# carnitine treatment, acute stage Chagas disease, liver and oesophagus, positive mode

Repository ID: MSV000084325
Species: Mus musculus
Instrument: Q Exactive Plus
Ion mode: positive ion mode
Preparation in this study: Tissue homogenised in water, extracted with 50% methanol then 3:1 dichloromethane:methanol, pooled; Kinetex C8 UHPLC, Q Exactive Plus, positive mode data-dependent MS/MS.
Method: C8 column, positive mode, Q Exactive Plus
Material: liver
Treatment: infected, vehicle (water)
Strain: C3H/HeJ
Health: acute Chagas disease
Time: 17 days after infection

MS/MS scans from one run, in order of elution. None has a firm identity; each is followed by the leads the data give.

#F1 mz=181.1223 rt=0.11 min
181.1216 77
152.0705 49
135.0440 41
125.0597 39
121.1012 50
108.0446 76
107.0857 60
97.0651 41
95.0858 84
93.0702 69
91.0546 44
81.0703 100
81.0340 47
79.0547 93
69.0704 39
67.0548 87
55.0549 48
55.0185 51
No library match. Formula: undetermined. Precursor loses C4H8 to 125.0597, C2H4O2 to 121.1012. By mass alone: 121.1012 C9H13+, 107.0857 C8H11+, 97.0651 C6H9O+, 95.0858 C7H11+, 93.0702 C7H9+, 91.0546 C7H7+, 81.0703 C6H9+, 81.0340 C5H5O+, 79.0547 C6H7+, 69.0704 C5H9+, 67.0548 C5H7+, 55.0549 C4H7+, 55.0185 C3H3O+.

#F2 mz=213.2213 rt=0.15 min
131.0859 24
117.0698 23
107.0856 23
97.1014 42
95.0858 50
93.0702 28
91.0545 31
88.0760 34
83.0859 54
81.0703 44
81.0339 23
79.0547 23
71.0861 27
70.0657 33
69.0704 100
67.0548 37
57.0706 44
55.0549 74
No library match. Formula: undetermined. By mass alone: 97.1014 C7H13+, 83.0859 C6H11+, 71.0861 C5H11+, 69.0704 C5H9+, 57.0706 C4H9+, 55.0549 C4H7+.

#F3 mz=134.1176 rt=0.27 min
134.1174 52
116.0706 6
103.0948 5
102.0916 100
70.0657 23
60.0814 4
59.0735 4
Best ion formula, uncertain: C6H16NO2+.
Fragment ions: 134.1174 = C6H16NO2+ (precursor); 102.0916 = C5H12NO+ loss of CH4O; 70.0657 = C4H8N+ loss of C2H8O2; 60.0814 = C3H10N+ loss of C3H6O2

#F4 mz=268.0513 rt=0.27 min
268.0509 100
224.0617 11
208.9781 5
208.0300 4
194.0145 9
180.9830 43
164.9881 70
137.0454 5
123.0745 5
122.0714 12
Likely Ergothioneine, C[N+](C)(C)C(Cc1cnc([S-])[nH]1)C(=O)O (C9H15N3O2S, [M+K]+). Likely class: Carboxylic acids and derivatives. Another ion of the same compound would help confirm this.
Fragment ions: 268.0509 = C9H15KN3O2S+ (precursor); 224.0617 = C8H15KN3S+ loss of CO2; 208.9781 = C6H6KN2O2S+ loss of C3H9N; 208.0300 = C7H11KN3S+ loss of C2H4O2; 194.0145 = C6H9KN3S+ loss of C3H6O2; 180.9830 = C5H6KN2OS+ loss of C4H9NO; 164.9881 = C5H6KN2S+; 122.0714 = C6H8N3+

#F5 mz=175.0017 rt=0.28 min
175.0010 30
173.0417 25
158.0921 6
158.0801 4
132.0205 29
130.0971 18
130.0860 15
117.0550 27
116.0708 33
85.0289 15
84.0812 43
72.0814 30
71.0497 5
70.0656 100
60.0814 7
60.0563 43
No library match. Formula: undetermined.

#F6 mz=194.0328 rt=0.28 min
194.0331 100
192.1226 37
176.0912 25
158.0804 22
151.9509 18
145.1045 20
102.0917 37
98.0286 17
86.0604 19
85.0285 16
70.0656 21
Ion formula C6H9KN3O2+; adduct and structure open. Another ion of the same compound would help confirm this.

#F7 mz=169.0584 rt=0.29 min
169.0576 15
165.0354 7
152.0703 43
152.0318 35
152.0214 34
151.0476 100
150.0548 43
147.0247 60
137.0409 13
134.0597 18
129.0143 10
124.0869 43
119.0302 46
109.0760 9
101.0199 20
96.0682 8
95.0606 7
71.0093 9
Likely Glutamine, NC(=O)CCC(N)C(=O)O (C5H10N2O3, [M+Na]+). Much of the strong signal is not assigned to this ion.

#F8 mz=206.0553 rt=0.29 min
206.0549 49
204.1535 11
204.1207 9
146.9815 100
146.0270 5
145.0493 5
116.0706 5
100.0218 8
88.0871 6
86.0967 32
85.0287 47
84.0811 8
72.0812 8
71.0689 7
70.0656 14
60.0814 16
[M+Na]+ of C5H14NO4P; best candidate, uncertain: Phosphocholine, C[N+](C)(C)CCOP(=O)([O-])O.
Possible structures for C5H14NO4P [M+Na]+ (probability): Phosphocholine, C[N+](C)(C)CCOP(=O)([O-])O: 0.65; none of these: 0.35
Fragment ions: 206.0549 = C5H14NNaO4P+ (precursor); 146.9815 = C2H5NaO4P+ loss of C3H9N; 86.0967 = C5H12N+; 84.0811 = C5H10N+; 72.0812 = C4H10N+; 70.0656 = C4H8N+; 60.0814 = C3H10N+

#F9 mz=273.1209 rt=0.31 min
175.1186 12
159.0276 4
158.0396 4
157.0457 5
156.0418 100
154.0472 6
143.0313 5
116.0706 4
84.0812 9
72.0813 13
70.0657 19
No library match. Formula: undetermined. By mass alone: 84.0812 C5H10N+, 72.0813 C4H10N+, 70.0657 C4H8N+.

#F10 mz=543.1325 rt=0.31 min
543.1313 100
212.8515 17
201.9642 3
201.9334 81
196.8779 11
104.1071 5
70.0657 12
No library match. Formula: undetermined. By mass alone: 104.1071 C5H14NO+, 70.0657 C4H8N+.

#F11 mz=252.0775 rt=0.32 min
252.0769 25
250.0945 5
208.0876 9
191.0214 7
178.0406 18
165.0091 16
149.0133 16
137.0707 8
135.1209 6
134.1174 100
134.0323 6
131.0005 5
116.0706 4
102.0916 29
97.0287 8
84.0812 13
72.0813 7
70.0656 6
Ion formula C9H15N3NaO2S+; adduct and structure open. Another ion of the same compound would help confirm this.

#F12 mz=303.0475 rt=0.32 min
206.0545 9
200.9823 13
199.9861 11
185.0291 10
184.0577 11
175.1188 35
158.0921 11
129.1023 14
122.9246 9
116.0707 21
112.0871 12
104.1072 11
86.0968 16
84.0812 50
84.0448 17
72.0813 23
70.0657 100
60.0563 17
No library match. Formula: undetermined. By mass alone: 116.0707 C5H10NO2+, 86.0968 C5H12N+, 84.0812 C5H10N+, 84.0448 C4H6NO+, 72.0813 C4H10N+, 70.0657 C4H8N+.

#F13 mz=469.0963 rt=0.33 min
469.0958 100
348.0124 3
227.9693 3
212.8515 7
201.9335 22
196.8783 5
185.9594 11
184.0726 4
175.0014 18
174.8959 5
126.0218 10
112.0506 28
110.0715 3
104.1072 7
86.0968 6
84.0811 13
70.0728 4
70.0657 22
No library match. Formula: undetermined. By mass alone: 112.0506 C4H6N3O+, 104.1072 C5H14NO+, 86.0968 C5H12N+, 84.0811 C5H10N+, 70.0657 C4H8N+.

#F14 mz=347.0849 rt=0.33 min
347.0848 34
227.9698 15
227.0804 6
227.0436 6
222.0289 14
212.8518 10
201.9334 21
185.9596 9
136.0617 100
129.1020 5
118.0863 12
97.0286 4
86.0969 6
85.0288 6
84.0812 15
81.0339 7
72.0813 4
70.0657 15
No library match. Tentative formulas, best first: C14H16N2NaO7+ (74% of fragment height). By mass alone: 118.0863 C5H12NO2+, 86.0969 C5H12N+, 85.0288 C4H5O2+, 84.0812 C5H10N+, 81.0339 C5H5O+, 70.0657 C4H8N+.

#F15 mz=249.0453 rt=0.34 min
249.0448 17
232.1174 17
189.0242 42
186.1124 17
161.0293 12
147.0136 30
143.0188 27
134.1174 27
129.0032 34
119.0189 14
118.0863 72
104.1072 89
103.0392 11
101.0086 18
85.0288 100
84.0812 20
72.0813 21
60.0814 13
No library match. Tentative formulas, best first: C9H14ClN2O2S+ (61% of fragment height). Precursor loses C2H4O2 to 189.0242.

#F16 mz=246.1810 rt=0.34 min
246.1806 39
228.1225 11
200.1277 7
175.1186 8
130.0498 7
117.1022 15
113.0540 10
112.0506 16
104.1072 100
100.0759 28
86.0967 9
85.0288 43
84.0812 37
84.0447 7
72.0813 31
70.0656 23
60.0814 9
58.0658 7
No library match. Tentative formulas, best first: C11H24N3O3+ (88% of fragment height). By mass alone: 130.0498 C5H8NO3+, 117.1022 C5H13N2O+, 104.1072 C5H14NO+, 86.0967 C5H12N+, 85.0288 C4H5O2+, 84.0812 C5H10N+, 84.0447 C4H6NO+, 72.0813 C4H10N+, 70.0656 C4H8N+, 60.0814 C3H10N+, 58.0658 C3H8N+.

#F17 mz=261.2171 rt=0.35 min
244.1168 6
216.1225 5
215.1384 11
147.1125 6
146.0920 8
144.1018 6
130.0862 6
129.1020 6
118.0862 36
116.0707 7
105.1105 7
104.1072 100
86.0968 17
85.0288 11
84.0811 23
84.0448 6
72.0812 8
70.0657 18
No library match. Tentative formulas, best first: C13H29N2O3+ (80% of fragment height). By mass alone: 147.1125 C6H15N2O2+, 118.0862 C5H12NO2+, 116.0707 C5H10NO2+, 104.1072 C5H14NO+, 86.0968 C5H12N+, 84.0811 C5H10N+, 72.0812 C4H10N+, 70.0657 C4H8N+.

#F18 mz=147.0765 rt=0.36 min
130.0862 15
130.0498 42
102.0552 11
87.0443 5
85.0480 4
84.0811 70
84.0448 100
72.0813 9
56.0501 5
Likely Glutamine, NC(=O)CCC(N)C(=O)O (C5H10N2O3, [M+H]+). Likely class: Carboxylic acids and derivatives.
Possible structures for C5H10N2O3 [M+H]+ (probability): Glutamine, NC(=O)CCC(N)C(=O)O: 0.89; none of these: 0.11
Fragment ions: 130.0498 = C5H8NO3+ loss of NH3; 102.0552 = C4H8NO2+ loss of CH3NO; 87.0443 = C4H7O2+ loss of CH4N2O; 84.0448 = C4H6NO+ loss of CH5NO2; 72.0813 = C4H10N+ loss of CHNO3; 56.0501 = C3H6N+ loss of C2H5NO3

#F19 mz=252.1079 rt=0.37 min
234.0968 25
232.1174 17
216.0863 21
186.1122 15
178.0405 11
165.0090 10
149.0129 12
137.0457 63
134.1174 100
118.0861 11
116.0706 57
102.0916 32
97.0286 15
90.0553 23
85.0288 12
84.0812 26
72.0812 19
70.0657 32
Best ion formula, uncertain: C10H14N5O3+. This scan alone may not settle the call.

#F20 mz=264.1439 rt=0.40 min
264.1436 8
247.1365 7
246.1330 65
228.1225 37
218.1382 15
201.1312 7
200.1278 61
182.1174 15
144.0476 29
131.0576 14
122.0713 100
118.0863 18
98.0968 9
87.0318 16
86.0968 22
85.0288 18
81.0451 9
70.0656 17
Ion C11H22NO6+, likely [M+H]+ of C11H21NO6; structure open. Likely class: Carboxylic acids and derivatives.
Possible structures for C11H21NO6 [M+H]+ (probability): CC(C)CC(NCC(=O)C(O)C(O)CO)C(=O)O: 0.19; CC(C)CC(NCC1(O)OCC(O)C1O)C(=O)O (in silico): 0.06; none of these: 0.75
Fragment ions: 264.1436 = C11H22NO6+ (precursor); 246.1330 = C11H20NO5+ loss of H2O; 228.1225 = C11H18NO4+ loss of 2 H2O; 218.1382 = C10H20NO4+ loss of CH2O2; 200.1278 = C10H18NO3+ loss of CH2O2 + H2O; 182.1174 = C10H16NO2+ loss of CH6O4; 118.0863 = C5H12NO2+; 98.0968 = C6H12N+; 86.0968 = C5H12N+; 85.0288 = C4H5O2+; 70.0656 = C4H8N+

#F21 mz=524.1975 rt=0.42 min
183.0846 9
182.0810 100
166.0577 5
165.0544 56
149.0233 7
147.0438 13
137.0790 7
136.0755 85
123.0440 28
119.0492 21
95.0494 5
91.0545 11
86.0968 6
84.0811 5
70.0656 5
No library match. Formula: undetermined. By mass alone: 95.0494 C6H7O+, 91.0545 C7H7+, 86.0968 C5H12N+, 84.0811 C5H10N+, 70.0656 C4H8N+.

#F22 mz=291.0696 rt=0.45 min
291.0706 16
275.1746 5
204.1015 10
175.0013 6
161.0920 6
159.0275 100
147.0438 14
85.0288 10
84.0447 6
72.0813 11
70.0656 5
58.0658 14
[M+Na]+ of C10H12N4O5; best candidate, uncertain: Inosine, O=c1nc[nH]c2c1ncn2C1OC(CO)C(O)C1O.
Possible structures for C10H12N4O5 [M+Na]+ (probability): Inosine, O=c1nc[nH]c2c1ncn2C1OC(CO)C(O)C1O: 0.52; O=C1N=CN=C2C1C=NN2C1OC(CO)C(O)C1O: 0.03; none of these: 0.45
Fragment ions: 291.0706 = C10H12N4NaO5+ (precursor); 175.0013 = C7H4NaO4+; 159.0275 = C5H4N4NaO+; 85.0288 = C4H5O2+; 84.0447 = C4H6NO+; 72.0813 = C4H10N+; 70.0656 = C4H8N+; 58.0658 = C3H8N+

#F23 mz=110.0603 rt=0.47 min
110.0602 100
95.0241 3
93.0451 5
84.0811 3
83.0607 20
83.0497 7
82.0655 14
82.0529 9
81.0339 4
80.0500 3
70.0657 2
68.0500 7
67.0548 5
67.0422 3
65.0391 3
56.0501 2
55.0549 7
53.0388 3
Best ion formula, uncertain: C6H8NO+.
Fragment ions: 110.0602 = C6H8NO+ (precursor); 83.0497 = C5H7O+ loss of HCN; 82.0655 = C5H8N+ loss of CO; 81.0339 = C5H5O+ loss of CH3N; 80.0500 = C5H6N+ loss of CH2O; 68.0500 = C4H6N+ loss of C2H2O; 67.0548 = C5H7+ loss of HNCO; 65.0391 = C5H5+ loss of CH3NO; 56.0501 = C3H6N+ loss of C3H2O; 55.0549 = C4H7+ loss of C2HNO; 53.0388 = C4H5+ loss of C2H3NO

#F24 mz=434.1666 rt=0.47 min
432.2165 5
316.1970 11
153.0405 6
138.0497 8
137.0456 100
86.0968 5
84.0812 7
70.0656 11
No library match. Formula: undetermined. By mass alone: 86.0968 C5H12N+, 84.0812 C5H10N+, 70.0656 C4H8N+.

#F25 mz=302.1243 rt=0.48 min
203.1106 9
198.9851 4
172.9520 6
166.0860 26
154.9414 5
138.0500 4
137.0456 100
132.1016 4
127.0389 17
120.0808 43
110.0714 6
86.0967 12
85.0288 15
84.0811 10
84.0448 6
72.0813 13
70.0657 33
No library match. Tentative formulas, best first: C14H24NO2S2+ (78% of fragment height); C13H20NO7+ (77% of fragment height). By mass alone: 120.0808 C8H10N+, 86.0967 C5H12N+, 85.0288 C4H5O2+, 84.0811 C5H10N+, 84.0448 C4H6NO+, 72.0813 C4H10N+, 70.0657 C4H8N+.
